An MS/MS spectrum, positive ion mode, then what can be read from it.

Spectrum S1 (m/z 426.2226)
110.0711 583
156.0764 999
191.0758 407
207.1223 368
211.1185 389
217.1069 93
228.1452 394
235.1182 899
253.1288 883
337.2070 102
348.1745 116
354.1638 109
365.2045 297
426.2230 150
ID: Neutral losses: C6H6 to 348.1745. Formula candidates: C20H32N3O7+ (86% of fragment height). Observed at 0.8 min.

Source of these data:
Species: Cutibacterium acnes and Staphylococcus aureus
Mass spectrometer: maXis
This injection: medium: BHI liquid medium; treatment: coculture; setting: anaerobic culture; method: C18 reversed phase, ESI positive, maXis Q-TOF; strain: KPA171202 and JE2; material: culture supernatant XAD16 extract
Study: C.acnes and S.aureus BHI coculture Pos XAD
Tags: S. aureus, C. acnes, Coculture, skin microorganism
